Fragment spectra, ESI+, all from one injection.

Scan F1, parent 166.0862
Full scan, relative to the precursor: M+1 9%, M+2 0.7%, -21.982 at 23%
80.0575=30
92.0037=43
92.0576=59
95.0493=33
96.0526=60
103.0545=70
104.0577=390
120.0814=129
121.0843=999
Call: The ion is C9H12NO2+. Much of the strong signal is not assigned to this ion. Eluted at 611 s. Energy setting: 53.

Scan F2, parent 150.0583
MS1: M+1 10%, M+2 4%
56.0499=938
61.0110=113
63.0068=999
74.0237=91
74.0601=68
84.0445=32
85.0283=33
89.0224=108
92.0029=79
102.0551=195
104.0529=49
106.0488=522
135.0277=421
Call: The ion is C5H12NO2S+. Much of the strong signal is not assigned to this ion. Eluted at 547 s. Energy setting: 53.

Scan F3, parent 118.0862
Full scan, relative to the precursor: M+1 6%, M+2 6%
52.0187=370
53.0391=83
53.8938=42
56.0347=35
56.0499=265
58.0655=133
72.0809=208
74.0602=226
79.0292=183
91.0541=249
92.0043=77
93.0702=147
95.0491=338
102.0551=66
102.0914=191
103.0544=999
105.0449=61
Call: The ion is C5H12NO2+. Much of the strong signal is not assigned to this ion. Eluted at 633 s. Energy setting: 53.

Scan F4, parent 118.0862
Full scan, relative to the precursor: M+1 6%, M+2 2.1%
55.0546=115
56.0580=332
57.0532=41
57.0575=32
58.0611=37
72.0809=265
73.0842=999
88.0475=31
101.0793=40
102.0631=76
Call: The ion is C5H12NO2+. Much of the strong signal is not assigned to this ion. Eluted at 573 s. Energy setting: 53.

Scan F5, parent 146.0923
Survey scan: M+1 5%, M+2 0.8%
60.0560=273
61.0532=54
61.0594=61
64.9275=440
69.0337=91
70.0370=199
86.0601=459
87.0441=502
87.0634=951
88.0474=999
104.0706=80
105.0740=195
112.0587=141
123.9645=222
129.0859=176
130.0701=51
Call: Ion C5H12N3O2+, likely [M+H]+ of C5H11N3O2; structure open. Much of the strong signal is not assigned to this ion. Eluted at 569 s. Energy setting: 53.

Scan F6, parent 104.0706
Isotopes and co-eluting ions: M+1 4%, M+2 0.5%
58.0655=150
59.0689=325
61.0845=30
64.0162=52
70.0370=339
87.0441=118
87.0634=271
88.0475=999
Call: Ion C4H10NO2+, likely [M+H]+ of C4H9NO2; structure open. Much of the strong signal is not assigned to this ion. Eluted at 618 s. Energy setting: 53.

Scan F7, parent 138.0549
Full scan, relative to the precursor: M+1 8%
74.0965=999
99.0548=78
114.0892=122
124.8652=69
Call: Ion formula probably C7H8NO2+. Much of the strong signal is not assigned to this ion. Eluted at 601 s. Energy setting: 53.

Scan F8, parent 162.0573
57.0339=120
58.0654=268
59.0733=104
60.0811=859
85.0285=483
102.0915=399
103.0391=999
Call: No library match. No confident formula. Small ions: 102.0915 C5H12NO+, 85.0285 C4H5O2+, 60.0811 C3H10N+, 58.0654 C3H8N+, 57.0339 C3H5O+. Often a marker: 85.0285 (the acylcarnitine marker); isomers are possible. The spectrum may be mixed. Eluted at 624 s. Energy setting: 53.

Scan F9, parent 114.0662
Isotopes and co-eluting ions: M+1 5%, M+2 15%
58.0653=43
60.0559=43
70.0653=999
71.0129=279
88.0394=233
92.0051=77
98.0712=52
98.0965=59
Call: Ion C4H8N3O+, likely [M+H]+ of C4H7N3O; structure open. Eluted at 562 s. Energy setting: 53.

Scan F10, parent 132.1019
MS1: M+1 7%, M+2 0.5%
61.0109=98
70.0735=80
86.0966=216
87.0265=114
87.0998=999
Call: Ion C6H14NO2+, likely [M+H]+ of C6H13NO2; structure open. Much of the strong signal is not assigned to this ion. Eluted at 623 s. Energy setting: 53.

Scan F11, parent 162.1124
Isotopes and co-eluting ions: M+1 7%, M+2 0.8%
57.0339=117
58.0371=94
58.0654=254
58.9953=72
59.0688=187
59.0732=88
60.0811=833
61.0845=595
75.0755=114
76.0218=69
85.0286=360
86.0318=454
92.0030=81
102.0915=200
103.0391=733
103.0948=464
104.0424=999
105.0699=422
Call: The ion is C7H16NO3+. Much of the strong signal is not assigned to this ion. Eluted at 592 s. Energy setting: 53.

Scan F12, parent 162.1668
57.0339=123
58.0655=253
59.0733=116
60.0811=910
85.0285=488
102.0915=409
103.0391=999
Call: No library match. No confident formula. The spectrum may be mixed. Eluted at 627 s. Energy setting: 53.

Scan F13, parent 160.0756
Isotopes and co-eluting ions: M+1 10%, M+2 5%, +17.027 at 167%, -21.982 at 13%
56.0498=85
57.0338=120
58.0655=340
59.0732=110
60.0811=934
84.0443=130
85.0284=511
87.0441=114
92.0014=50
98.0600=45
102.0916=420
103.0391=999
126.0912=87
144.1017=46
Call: The ion is C10H10NO+. This scan alone may not settle the call. Much of the strong signal is not assigned to this ion. Eluted at 586 s. Energy setting: 53.

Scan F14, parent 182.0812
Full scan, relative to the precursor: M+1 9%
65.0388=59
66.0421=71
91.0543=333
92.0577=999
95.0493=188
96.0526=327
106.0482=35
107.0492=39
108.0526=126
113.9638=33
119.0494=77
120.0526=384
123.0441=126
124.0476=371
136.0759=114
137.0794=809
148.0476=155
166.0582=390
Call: The ion is C9H12NO3+. Much of the strong signal is not assigned to this ion. Eluted at 592 s. Energy setting: 53.

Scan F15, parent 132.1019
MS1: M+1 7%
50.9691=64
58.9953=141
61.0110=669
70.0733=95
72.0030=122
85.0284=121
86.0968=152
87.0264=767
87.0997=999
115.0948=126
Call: Ion C6H14NO2+, likely [M+H]+ of C6H13NO2; structure open. Much of the strong signal is not assigned to this ion. Eluted at 556 s. Energy setting: 53.

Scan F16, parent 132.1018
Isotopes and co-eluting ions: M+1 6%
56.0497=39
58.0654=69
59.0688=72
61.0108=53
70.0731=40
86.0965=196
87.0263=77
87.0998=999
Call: Ion C6H14NO2+, likely [M+H]+ of C6H13NO2; structure open. Much of the strong signal is not assigned to this ion. Eluted at 602 s. Energy setting: 53.

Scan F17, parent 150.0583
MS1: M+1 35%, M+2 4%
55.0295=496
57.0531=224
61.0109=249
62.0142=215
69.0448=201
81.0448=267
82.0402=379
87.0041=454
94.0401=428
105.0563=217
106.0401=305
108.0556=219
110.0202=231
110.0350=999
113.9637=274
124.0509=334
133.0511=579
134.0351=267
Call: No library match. No confident formula. Eluted at 559 s. Energy setting: 53.

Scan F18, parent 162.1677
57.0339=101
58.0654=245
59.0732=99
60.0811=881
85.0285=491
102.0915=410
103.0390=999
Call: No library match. No confident formula. The spectrum may be mixed. Eluted at 630 s. Energy setting: 53.

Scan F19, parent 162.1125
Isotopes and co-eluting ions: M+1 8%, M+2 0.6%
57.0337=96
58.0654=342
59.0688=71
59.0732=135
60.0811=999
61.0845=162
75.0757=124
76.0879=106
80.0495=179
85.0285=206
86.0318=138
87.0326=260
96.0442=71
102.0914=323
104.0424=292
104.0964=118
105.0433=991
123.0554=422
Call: The ion is C7H16NO3+. Eluted at 620 s. Energy setting: 53.

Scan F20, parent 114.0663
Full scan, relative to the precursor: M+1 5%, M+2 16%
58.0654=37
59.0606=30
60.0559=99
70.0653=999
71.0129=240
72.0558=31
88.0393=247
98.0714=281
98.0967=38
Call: The ion is C4H8N3O+. Eluted at 586 s. Energy setting: 53.

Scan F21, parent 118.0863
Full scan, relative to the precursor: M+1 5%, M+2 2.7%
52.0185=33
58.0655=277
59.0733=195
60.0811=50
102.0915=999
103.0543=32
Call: The ion is C5H12NO2+. Eluted at 591 s. Energy setting: 53.

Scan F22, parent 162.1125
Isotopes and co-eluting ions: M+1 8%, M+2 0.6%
57.0338=109 C3H5O+
58.0654=300 C3H8N+
59.0732=144
60.0811=951 C3H10N+
61.0844=171
75.0756=93
76.0880=132
80.0495=218 C5H6N+ (C2H10O3 lost)
85.0285=232 C4H5O2+ (C3H11NO lost)
86.0317=133
87.0324=265
102.0915=290 C5H12NO+ (C2H4O2 lost)
103.0391=92 C4H7O3+ (C3H9N lost)
103.0948=97
104.0424=296
104.0959=126
105.0433=999
123.0553=506
Call: The ion is C7H16NO3+. Likely class: Organonitrogen compounds. Eluted at 627 s. Energy setting: 53.

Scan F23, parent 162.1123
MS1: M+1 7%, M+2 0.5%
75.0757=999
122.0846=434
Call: The ion is C7H16NO3+. This scan alone may not settle the call. Much of the strong signal is not assigned to this ion. Eluted at 614 s. Energy setting: 53.

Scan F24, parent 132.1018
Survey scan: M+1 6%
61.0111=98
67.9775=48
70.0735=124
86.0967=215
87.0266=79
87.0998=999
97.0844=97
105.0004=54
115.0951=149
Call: The ion is C6H14NO2+. May be an in-source fragment. Much of the strong signal is not assigned to this ion. Eluted at 579 s. Energy setting: 53.

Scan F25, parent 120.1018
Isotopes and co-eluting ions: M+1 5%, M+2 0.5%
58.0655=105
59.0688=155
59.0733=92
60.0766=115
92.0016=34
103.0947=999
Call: Ion formula probably C5H14NO2+. Much of the strong signal is not assigned to this ion. Eluted at 553 s. Energy setting: 53.

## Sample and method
MS platform: Thermo Q Exactive Orbitrap
This injection: run type: pooled QC; material: Duodenum; sample source: Quality Control; treatment group: Quality Control; chromatography: HILIC; Merck SeQuant ZIC-HILIC (150 x 2.1 mm, 5 µm)
Study: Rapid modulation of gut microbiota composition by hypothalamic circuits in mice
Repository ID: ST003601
